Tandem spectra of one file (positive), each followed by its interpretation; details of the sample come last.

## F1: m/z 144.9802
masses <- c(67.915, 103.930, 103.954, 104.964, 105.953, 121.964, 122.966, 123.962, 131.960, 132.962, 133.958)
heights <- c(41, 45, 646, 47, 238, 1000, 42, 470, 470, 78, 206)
Reads as inorganic or metal-containing ion. Confidence 0.80. Eluted at 154 s.

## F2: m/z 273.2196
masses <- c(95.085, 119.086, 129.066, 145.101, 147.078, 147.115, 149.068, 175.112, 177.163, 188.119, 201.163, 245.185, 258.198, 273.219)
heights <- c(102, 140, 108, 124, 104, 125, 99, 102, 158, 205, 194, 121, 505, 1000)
Ion formula probably C19H29O+. Confidence 0.69. Eluted at 163 s.
Annotated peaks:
- m/z 95.085 C7H11+
- m/z 119.086 C9H11+
- m/z 145.101 C11H13+
- m/z 147.115 C11H15+
- m/z 175.112 C12H15O+ loss of C7H14
- m/z 177.163 C13H21+ loss of C6H8O
- m/z 201.163 C15H21+ loss of C4H8O
- m/z 273.219 C19H29O+ (precursor)

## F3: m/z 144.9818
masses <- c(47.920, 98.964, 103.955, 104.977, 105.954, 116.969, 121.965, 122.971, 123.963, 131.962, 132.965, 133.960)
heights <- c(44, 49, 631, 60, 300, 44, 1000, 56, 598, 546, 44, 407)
Reads as inorganic or metal-containing ion. Confidence 0.80. Eluted at 199 s.

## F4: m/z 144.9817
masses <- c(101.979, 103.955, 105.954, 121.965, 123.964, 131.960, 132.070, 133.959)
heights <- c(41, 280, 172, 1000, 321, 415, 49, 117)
Reads as inorganic or metal-containing ion. Confidence 0.80. Eluted at 201 s.

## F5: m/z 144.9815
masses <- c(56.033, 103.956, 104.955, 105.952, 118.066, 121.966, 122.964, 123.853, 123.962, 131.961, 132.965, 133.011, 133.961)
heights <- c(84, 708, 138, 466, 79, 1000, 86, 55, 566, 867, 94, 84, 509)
Reads as inorganic or metal-containing ion. Confidence 0.80. Eluted at 372 s.

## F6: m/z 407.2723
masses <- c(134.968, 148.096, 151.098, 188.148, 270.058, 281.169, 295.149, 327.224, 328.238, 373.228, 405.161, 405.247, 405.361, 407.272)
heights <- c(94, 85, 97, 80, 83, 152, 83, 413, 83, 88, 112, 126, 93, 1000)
Unassigned. Eluted at 400 s.

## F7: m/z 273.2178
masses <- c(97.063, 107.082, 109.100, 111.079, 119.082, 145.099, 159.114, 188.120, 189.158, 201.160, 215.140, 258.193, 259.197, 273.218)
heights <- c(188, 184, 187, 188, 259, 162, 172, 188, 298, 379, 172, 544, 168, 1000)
Formula candidates: C14H29N2O3+ 0.12. Eluted at 403 s.

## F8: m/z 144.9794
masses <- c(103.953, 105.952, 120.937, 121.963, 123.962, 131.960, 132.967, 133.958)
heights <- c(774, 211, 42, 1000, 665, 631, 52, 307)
Reads as inorganic or metal-containing ion. Confidence 0.80. Eluted at 405 s.

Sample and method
Mass spectrometer: maXis
Sample metadata: run type: blank; method: aqueous extract, maXis
Study: Human dataset
